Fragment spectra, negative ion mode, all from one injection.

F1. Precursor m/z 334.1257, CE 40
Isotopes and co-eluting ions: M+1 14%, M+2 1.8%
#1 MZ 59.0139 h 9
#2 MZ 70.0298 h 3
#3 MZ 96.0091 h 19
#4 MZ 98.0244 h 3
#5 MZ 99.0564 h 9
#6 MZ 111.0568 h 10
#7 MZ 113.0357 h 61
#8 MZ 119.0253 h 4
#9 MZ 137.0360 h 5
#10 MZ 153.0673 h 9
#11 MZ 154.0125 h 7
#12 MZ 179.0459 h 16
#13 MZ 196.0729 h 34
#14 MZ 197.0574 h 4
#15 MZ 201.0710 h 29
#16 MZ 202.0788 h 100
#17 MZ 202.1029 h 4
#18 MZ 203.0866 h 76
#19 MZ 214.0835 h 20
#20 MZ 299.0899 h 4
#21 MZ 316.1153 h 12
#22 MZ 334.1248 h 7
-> Best ion formula, uncertain: C12H20N3O8-. Retention time: 5.5 min.

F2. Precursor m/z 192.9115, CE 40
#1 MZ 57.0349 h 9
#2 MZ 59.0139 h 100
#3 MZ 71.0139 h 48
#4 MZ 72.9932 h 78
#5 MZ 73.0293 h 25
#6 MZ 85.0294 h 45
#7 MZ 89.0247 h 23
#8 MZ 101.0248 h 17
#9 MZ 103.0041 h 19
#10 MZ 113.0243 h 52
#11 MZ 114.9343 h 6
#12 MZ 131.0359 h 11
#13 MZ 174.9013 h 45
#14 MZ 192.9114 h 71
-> Mass differences fit H2O to 174.9013. The spectrum may be mixed. Retention time: 5.5 min.

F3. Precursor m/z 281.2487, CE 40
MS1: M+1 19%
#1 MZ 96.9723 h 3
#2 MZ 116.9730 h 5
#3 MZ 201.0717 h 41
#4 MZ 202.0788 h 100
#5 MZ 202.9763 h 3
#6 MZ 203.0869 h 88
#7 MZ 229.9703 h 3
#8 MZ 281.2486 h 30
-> The ion is C18H33O2-. Some main peaks are unassigned, so the spectrum may be mixed. Retention time: 5.5 min.

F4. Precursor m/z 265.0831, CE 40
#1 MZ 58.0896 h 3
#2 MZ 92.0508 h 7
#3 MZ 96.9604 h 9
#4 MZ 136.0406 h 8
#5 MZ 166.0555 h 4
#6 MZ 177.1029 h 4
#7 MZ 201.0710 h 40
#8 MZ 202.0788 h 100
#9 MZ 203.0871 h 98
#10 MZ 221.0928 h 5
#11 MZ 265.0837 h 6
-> The ion is C12H13N2O5-. Some main peaks are unassigned, so the spectrum may be mixed. Retention time: 5.5 min.

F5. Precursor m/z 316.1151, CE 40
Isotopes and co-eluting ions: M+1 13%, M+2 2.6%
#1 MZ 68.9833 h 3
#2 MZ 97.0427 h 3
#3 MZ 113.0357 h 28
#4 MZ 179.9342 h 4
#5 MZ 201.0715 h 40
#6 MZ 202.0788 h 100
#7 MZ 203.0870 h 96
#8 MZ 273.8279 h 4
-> Best ion formula, uncertain: C12H18N3O7-. Another ion of the same compound would help confirm this. Retention time: 5.5 min.

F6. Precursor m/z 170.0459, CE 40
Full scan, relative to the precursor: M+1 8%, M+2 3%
#1 MZ 59.8907 h 13
#2 MZ 88.0399 h 13 id C3H6NO2- (C4H2O2 lost)
#3 MZ 104.0870 h 13
#4 MZ 128.0354 h 100 id C5H6NO3- (C2H2O lost)
-> Ion C7H8NO4-, likely [M-H]- of C7H9NO4; structure open. Retention time: 5.5 min.

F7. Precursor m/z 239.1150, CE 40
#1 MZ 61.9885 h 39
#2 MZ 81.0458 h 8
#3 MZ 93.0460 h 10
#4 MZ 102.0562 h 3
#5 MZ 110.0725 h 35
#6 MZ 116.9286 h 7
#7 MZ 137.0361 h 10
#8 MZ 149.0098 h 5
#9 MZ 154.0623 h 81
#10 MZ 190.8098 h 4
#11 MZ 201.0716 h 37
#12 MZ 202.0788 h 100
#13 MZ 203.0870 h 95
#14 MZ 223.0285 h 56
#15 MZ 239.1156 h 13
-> Best ion formula, uncertain: C10H15N4O3-. Some main peaks are unassigned, so the spectrum may be mixed. The spectrum may be mixed. Retention time: 5.5 min.

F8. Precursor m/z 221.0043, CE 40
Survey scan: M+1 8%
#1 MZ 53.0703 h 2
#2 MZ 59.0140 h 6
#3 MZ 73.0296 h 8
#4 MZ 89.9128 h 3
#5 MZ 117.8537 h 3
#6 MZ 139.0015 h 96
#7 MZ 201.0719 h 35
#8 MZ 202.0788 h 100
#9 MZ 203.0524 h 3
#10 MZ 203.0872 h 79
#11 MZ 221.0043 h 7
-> Not annotated. Retention time: 5.6 min.

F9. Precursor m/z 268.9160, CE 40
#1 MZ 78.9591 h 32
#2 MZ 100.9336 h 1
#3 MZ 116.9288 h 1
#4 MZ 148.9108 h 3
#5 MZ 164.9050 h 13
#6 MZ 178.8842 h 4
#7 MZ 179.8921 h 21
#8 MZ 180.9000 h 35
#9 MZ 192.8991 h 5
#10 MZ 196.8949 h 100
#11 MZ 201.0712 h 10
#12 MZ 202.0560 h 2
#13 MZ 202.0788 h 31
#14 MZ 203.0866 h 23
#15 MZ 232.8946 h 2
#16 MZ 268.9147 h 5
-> Reads as inorganic or metal-containing ion. Retention time: 5.6 min.

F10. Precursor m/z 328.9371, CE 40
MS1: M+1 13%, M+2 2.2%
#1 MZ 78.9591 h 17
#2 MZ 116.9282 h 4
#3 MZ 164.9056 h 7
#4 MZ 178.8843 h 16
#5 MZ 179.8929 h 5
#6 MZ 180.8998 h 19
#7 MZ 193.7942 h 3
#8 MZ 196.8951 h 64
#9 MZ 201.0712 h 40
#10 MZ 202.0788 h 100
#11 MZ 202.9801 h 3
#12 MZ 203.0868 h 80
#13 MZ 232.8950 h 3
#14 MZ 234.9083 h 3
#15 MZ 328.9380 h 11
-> Reads as inorganic or metal-containing ion. Retention time: 5.6 min.

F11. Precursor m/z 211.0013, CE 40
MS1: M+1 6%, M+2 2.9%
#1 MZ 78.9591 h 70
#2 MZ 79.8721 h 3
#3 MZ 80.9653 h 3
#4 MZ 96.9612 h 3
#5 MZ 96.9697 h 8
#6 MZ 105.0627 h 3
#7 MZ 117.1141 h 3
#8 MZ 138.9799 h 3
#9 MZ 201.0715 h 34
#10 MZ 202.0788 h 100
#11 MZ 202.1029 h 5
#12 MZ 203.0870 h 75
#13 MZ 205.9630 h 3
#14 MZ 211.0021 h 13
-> Ion C5H8O7P-, likely [M-H]- of C5H9O7P; structure open. Some main peaks are unassigned, so the spectrum may be mixed. Retention time: 5.6 min.

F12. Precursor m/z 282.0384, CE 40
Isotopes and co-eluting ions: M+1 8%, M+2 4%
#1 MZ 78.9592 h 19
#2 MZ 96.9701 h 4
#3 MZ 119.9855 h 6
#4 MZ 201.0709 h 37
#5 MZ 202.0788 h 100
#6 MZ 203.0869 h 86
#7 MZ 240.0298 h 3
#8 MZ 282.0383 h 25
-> The ion is C8H13NO8P-. Another ion of the same compound would help confirm this. Some main peaks are unassigned, so the spectrum may be mixed. Retention time: 5.6 min.

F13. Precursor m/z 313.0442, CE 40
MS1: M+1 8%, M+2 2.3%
#1 MZ 73.0408 h 2
#2 MZ 78.9591 h 49 id O3P-
#3 MZ 96.9697 h 100 id H2O4P-
#4 MZ 101.0247 h 1
#5 MZ 101.0357 h 4 id C3H5N2O2-
#6 MZ 115.0511 h 1
#7 MZ 138.9803 h 17 id C2H4O5P-
#8 MZ 141.0309 h 1
#9 MZ 143.0465 h 3
#10 MZ 201.0717 h 2
#11 MZ 202.0788 h 6
#12 MZ 203.0868 h 5
#13 MZ 313.0447 h 10 id C8H14N2O9P- precursor
-> [M-H]- of C8H15N2O9P; best candidate, uncertain: Phosphoribosyl-N-formylglycineamide, O=CNCC(=O)NC1OC(COP(=O)(O)O)C(O)C1O. Retention time: 5.6 min.
Ranked candidates for C8H15N2O9P [M-H]-: Phosphoribosyl-N-formylglycineamide, O=CNCC(=O)NC1OC(COP(=O)(O)O)C(O)C1O (0.67); O=CNCC(=O)NC1OCC(O)C(O)C1OP(=O)(O)O (0.03); other (0.30)

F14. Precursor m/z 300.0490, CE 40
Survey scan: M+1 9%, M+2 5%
#1 MZ 78.9591 h 100 id O3P-
#2 MZ 96.9697 h 25 id H2O4P-
#3 MZ 138.9801 h 1
#4 MZ 199.0013 h 3
#5 MZ 201.0713 h 10
#6 MZ 202.0788 h 22
#7 MZ 203.0867 h 19
#8 MZ 300.0490 h 21 id C8H15NO9P- precursor
-> [M-H]- of C8H16NO9P; best candidate, uncertain: N-Acetyl-D-Glucosamine 6-Phosphate, CC(=O)NC1C(O)OC(COP(=O)(O)O)C(O)C1O. Retention time: 5.6 min.
Ranked candidates for C8H16NO9P [M-H]-: N-Acetyl-D-Glucosamine 6-Phosphate, CC(=O)NC1C(O)OC(COP(=O)(O)O)C(O)C1O (0.58); CC(=O)NC(C=O)C(O)C(O)C(O)COP(=O)(O)O (0.07); other (0.35)

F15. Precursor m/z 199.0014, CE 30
#1 MZ 78.9590 h 100 id O3P-
#2 MZ 96.9696 h 64 id H2O4P-
#3 MZ 124.7116 h 53
-> Ion C4H8O7P-, likely [M-H]- of C4H9O7P; structure open. The spectrum may be mixed. Retention time: 5.6 min.
Ranked candidates for C4H9O7P [M-H]-: COC(=O)C(O)COP(=O)(O)O (in silico) (0.11); Erythrose 4-phosphate, O=CC(O)C(O)COP(=O)(O)O (0.10); COC(COP(=O)(O)O)C(=O)O (in silico) (0.05); other (0.74)

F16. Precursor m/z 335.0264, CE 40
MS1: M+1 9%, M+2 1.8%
#1 MZ 71.0138 h 8 id C3H3O2-
#2 MZ 73.0409 h 7 id C2H5N2O-
#3 MZ 78.9592 h 100 id O3P-
#4 MZ 84.0092 h 8 id C3H2NO2-
#5 MZ 87.0565 h 13 id C3H7N2O-
#6 MZ 96.9697 h 91 id H2O4P-
#7 MZ 101.0357 h 14 id C3H5N2O2-
#8 MZ 115.0515 h 24 id C4H7N2O2-
#9 MZ 125.0357 h 17 id C5H5N2O2-
#10 MZ 138.9804 h 27 id C2H4O5P-
#11 MZ 143.0465 h 91 id C5H7N2O3-
#12 MZ 160.9624 h 26 id C2H3NaO5P-
#13 MZ 168.9913 h 6
#14 MZ 172.9617 h 7 id C3H3NaO5P-
#15 MZ 173.0576 h 3
#16 MZ 190.9733 h 14 id C3H5NaO6P-
#17 MZ 201.0715 h 18
#18 MZ 202.0788 h 45
#19 MZ 203.0869 h 36
#20 MZ 244.9944 h 10
#21 MZ 263.0058 h 17 id C5H9N2NaO7P- (C3H4O2 lost)
#22 MZ 335.0272 h 11 id C8H13N2NaO9P- precursor
-> [M+Na-2H]- of C8H15N2O9P; best candidate, uncertain: Phosphoribosyl-N-formylglycineamide, O=CNCC(=O)NC1OC(COP(=O)(O)O)C(O)C1O. Another ion of the same compound would help confirm this. Retention time: 5.6 min.

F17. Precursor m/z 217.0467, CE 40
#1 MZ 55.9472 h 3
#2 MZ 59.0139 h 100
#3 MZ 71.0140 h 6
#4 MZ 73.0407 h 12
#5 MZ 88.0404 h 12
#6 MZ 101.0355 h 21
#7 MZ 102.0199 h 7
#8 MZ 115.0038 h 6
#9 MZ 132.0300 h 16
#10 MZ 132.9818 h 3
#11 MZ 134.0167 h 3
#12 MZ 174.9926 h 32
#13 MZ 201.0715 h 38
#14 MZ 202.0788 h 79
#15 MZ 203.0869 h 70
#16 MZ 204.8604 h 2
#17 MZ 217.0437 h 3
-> Low-mass fragments fit 115.0038 C4H3O4-, 102.0199 C3H4NO3-, 101.0355 C3H5N2O2-, 88.0404 C3H6NO2-, 73.0407 C2H5N2O-, 71.0140 C3H3O2-, 59.0139 C2H3O2-. The spectrum may be mixed. Retention time: 5.6 min.

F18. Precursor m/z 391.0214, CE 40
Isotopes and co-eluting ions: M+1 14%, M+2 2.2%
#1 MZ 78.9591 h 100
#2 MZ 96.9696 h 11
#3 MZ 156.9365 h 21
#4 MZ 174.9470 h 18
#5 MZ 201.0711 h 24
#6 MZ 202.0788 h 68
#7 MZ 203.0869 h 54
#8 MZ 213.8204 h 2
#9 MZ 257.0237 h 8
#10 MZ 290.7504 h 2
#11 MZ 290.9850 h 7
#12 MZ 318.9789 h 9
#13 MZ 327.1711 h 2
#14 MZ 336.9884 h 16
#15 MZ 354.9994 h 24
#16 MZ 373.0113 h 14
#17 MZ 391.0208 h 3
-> Mass differences fit H2O to 373.0113, 2 H2O to 354.9994. Retention time: 5.6 min.

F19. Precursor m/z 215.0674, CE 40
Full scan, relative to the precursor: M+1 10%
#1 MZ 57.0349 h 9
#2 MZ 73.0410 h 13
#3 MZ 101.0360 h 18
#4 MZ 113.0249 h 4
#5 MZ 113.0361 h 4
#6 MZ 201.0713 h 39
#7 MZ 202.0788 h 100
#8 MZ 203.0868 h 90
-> Low-mass fragments fit 101.0360 C3H5N2O2-, 73.0410 C2H5N2O-, 57.0349 C3H5O-. Retention time: 5.6 min.

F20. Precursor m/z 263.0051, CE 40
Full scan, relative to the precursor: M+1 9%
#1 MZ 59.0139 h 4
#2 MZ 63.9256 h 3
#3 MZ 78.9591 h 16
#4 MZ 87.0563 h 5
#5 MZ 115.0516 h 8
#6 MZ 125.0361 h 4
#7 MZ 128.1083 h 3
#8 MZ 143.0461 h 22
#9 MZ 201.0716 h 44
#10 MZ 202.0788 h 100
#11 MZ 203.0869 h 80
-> No confident match or formula. Retention time: 5.6 min.

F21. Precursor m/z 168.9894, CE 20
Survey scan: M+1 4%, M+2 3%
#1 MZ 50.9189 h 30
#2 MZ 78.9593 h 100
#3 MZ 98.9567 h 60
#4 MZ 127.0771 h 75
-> Reads as inorganic or metal-containing ion. Retention time: 5.6 min.

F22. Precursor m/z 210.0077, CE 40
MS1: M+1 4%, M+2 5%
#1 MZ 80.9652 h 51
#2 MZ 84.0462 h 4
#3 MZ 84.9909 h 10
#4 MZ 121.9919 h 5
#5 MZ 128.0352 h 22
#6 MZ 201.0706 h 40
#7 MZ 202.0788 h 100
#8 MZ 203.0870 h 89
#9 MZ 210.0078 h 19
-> Mass differences fit C5H7NO3 to 80.9652. Low-mass fragments fit 128.0352 C5H6NO3-. Retention time: 5.6 min.

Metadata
Mass spectrometer: Thermo Orbitrap Exploris 120
Run type: pooled QC
Sample: material: Tumor cells; chromatography: HILIC; Atlantis Premier BEH Z-HILIC Column (2.1 × 100 mm, 1.7 μm)
Dataset: Metabolic Flux Analysis of Glycolysis and the Pentose Phosphate Pathway Using U-¹³C-Glucose Stable Isotope Tracing in Wild-type and sgTIGAR HT-29 Cl.16E Cells
